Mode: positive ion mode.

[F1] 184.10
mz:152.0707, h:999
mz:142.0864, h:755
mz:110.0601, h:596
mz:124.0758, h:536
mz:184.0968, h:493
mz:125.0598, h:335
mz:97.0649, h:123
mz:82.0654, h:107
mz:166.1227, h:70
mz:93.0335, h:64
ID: Formula: undetermined. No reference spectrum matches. RT 3.7 min.

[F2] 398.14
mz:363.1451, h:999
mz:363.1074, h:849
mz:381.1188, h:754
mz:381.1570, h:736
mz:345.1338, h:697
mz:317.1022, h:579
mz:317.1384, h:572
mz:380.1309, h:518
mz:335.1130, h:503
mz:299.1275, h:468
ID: Formula: undetermined. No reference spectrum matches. RT 3.7 min.

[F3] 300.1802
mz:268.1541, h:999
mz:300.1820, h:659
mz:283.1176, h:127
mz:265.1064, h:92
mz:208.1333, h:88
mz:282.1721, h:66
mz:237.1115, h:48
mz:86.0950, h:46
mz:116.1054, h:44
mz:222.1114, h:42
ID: Formula: undetermined. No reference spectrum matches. RT 3.7 min.

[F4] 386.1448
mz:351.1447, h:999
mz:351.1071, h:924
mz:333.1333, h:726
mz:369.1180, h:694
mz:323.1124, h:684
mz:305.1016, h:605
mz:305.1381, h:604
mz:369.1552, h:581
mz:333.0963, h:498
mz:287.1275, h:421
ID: Formula: undetermined. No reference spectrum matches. RT 3.8 min.

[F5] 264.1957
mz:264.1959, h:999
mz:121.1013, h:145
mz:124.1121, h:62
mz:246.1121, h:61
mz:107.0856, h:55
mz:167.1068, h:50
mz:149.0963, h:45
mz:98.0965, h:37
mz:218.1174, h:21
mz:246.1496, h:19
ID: Fragments with one fitting formula: 149.0963 C10H13O+, 124.1121 C8H14N+, 121.1013 C9H13+, 107.0856 C8H11+, 98.0965 C6H12N+. Formula: undetermined. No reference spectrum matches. RT 3.8 min.

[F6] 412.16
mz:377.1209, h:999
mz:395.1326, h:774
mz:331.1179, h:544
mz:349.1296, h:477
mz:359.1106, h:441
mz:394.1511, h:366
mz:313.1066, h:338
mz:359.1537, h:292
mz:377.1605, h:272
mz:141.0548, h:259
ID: Fragments with one fitting formula: 141.0548 C7H9O3+. Formula: undetermined. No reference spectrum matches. RT 3.8 min.

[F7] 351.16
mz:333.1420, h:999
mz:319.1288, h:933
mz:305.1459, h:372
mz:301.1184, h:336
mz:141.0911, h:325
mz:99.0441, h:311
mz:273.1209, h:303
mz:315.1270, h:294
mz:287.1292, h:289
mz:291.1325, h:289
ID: Likely calcium adduct ion: CaC16H27N2O4+. (p = 0.53). RT 3.8 min.

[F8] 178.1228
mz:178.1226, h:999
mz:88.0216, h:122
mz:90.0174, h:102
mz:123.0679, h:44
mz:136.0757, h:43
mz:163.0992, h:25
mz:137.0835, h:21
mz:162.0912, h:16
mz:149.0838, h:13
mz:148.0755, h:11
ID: Fragments with one fitting formula: 136.0757 C8H10NO+. Possible markers: 136.0757 (tyrosine immonium). Formula: undetermined. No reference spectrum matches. RT 3.8 min.

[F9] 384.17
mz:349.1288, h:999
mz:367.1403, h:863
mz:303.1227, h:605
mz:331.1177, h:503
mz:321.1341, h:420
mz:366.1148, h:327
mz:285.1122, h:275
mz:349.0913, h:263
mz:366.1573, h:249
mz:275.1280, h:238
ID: Formula: undetermined. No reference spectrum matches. RT 3.8 min.

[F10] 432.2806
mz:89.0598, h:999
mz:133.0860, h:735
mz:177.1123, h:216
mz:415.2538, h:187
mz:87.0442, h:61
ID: Fragments with one fitting formula: 133.0860 C6H13O3+, 89.0598 C4H9O2+, 87.0442 C4H7O2+. Possible markers: 133.0860 (polyethylene glycol unit), 89.0598 (polyethylene glycol unit). Formula: undetermined. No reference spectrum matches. RT 3.8 min.

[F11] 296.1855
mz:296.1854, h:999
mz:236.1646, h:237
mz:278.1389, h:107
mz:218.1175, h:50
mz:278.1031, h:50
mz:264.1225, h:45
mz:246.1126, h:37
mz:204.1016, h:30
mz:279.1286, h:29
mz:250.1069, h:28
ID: Formula: undetermined. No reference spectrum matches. RT 3.8 min.

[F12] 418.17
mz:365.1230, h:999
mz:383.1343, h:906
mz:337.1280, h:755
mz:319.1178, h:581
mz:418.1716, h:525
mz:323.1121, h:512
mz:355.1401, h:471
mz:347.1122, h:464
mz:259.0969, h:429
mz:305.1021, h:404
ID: Formula: undetermined. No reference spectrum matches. RT 3.9 min.

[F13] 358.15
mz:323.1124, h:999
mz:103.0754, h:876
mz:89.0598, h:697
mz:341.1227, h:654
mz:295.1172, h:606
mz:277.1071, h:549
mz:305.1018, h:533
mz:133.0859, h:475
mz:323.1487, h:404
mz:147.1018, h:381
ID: Fragments with one fitting formula: 147.1018 C7H15O3+, 133.0859 C6H13O3+, 103.0754 C5H11O2+, 89.0598 C4H9O2+. Possible markers: 133.0859 (polyethylene glycol unit), 89.0598 (polyethylene glycol unit). Formula: undetermined. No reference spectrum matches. RT 4.0 min.

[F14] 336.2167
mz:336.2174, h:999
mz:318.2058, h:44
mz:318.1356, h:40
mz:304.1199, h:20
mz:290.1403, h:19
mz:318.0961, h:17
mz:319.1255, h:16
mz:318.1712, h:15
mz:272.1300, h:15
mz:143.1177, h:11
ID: Fragments with one fitting formula: 143.1177 C7H15N2O+. Formula: undetermined. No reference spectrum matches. RT 4.0 min.

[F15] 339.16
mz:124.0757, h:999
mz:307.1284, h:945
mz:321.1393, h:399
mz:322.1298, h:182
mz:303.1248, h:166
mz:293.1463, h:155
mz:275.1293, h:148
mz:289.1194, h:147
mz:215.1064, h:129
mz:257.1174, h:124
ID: Likely calcium adduct ion: CaC15H27N2O4+. (p = 0.55). RT 4.0 min.

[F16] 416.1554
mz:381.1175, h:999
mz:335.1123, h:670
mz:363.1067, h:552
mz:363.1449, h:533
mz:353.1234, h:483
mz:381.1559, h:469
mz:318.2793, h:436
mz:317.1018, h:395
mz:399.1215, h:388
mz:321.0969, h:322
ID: Formula: undetermined. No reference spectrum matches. RT 4.0 min.

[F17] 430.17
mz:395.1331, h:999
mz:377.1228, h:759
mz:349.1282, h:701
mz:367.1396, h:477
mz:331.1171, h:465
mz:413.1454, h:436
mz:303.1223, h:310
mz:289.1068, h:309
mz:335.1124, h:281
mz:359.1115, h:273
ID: Formula: undetermined. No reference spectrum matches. RT 4.0 min.

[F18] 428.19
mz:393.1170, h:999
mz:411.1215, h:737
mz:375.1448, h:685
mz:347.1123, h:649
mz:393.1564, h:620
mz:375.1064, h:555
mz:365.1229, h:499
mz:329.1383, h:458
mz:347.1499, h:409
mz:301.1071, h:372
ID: Formula: undetermined. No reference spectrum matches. RT 4.0 min.

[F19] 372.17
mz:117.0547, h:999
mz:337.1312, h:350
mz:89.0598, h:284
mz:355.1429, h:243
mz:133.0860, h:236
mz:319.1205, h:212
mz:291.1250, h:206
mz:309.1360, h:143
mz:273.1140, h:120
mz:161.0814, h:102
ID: Likely metal adduct ion. A better scan would help confirm this. (p = 0.78). RT 4.0 min.

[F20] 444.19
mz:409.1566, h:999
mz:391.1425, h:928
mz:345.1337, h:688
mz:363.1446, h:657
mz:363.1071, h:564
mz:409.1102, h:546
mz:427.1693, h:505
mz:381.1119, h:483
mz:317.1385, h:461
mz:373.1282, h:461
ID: Formula: undetermined. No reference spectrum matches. RT 4.0 min.

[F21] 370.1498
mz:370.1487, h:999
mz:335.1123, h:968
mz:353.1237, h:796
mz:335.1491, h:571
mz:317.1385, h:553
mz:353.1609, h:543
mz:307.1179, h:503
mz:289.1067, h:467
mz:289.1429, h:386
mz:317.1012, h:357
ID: Formula: undetermined. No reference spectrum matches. RT 4.0 min.

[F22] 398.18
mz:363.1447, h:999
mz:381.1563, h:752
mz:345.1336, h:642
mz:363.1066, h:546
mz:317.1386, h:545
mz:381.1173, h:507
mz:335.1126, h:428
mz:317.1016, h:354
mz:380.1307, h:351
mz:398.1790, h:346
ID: Formula: undetermined. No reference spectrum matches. RT 4.1 min.

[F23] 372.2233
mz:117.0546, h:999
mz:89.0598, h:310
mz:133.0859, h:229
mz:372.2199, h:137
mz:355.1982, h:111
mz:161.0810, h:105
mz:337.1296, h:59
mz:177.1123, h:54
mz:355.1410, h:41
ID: Fragments with one fitting formula: 161.0810 C7H13O4+, 133.0859 C6H13O3+, 117.0546 C5H9O3+, 89.0598 C4H9O2+. Possible markers: 133.0859 (polyethylene glycol unit), 89.0598 (polyethylene glycol unit). Formula: undetermined. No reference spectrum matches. RT 4.1 min.

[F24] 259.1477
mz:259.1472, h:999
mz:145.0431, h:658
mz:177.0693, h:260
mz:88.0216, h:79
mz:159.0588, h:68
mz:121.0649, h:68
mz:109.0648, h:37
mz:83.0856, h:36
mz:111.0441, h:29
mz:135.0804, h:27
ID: Fragments with one fitting formula: 109.0648 C7H9O+, 83.0856 C6H11+. Formula: undetermined. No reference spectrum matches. RT 4.1 min.

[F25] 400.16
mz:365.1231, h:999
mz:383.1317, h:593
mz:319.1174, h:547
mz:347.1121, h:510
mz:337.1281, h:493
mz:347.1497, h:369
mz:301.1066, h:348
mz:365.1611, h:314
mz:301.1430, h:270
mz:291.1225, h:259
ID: Formula: undetermined. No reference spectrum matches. RT 4.1 min.

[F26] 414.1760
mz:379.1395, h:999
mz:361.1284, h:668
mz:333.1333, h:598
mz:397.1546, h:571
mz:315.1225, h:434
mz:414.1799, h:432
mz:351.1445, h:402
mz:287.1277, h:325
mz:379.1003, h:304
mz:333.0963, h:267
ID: Formula: undetermined. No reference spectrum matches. RT 4.1 min.

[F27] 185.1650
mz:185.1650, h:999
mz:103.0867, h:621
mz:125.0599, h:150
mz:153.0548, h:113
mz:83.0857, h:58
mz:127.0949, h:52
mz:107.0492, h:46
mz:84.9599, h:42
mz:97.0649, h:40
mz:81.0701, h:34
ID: Fragments with one fitting formula: 103.0867 C4H11N2O+, 97.0649 C6H9O+, 83.0857 C6H11+, 81.0701 C6H9+. Formula: undetermined. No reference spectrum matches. RT 4.1 min.

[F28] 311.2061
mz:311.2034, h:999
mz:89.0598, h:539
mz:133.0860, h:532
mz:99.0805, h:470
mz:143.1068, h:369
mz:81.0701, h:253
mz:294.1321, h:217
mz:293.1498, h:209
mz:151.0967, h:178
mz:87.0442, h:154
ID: Fragments with one fitting formula: 151.0967 C6H15O4+, 133.0860 C6H13O3+, 99.0805 C6H11O+, 89.0598 C4H9O2+, 87.0442 C4H7O2+, 81.0701 C6H9+. Possible markers: 133.0860 (polyethylene glycol unit), 89.0598 (polyethylene glycol unit). Formula: undetermined. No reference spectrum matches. RT 4.1 min.

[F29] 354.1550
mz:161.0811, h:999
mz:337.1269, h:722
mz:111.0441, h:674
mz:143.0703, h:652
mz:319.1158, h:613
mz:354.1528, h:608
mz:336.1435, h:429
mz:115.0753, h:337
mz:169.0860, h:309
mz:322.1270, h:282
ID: Fragments with one fitting formula: 161.0811 C7H13O4+, 143.0703 C7H11O3+, 115.0753 C6H11O2+, 111.0441 C6H7O2+. Formula: undetermined. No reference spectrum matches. RT 4.2 min.

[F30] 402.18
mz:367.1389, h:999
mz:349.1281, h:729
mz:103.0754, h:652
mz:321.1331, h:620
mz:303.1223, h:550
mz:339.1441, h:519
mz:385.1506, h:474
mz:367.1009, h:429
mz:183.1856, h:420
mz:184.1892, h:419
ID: Likely calcium adduct ion: CaC17H32NO7+. (p = 0.85). RT 4.2 min.

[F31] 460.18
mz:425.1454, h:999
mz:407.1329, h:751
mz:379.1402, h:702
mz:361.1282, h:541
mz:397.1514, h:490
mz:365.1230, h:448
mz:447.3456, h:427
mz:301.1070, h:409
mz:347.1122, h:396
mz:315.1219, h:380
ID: Formula: undetermined. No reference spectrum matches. RT 4.2 min.

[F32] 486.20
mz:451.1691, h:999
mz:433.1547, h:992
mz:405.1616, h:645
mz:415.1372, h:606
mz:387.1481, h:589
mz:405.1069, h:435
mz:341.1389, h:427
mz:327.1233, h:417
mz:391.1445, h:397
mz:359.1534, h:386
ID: Formula: undetermined. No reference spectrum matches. RT 4.2 min.

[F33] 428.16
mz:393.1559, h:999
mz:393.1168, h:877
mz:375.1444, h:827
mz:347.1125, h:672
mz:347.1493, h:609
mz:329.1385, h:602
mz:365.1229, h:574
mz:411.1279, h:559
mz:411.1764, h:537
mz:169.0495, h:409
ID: Likely metal adduct ion. (p = 0.74). RT 4.3 min.

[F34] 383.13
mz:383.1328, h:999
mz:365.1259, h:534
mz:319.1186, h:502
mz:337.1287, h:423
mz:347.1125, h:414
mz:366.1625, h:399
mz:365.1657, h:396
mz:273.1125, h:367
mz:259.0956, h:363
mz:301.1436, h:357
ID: Likely calcium adduct ion: CaC18H28O4Cl+. (p = 0.72). RT 4.3 min.

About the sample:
Source given for the study: environmental samples
MS platform: Q Exactive
Study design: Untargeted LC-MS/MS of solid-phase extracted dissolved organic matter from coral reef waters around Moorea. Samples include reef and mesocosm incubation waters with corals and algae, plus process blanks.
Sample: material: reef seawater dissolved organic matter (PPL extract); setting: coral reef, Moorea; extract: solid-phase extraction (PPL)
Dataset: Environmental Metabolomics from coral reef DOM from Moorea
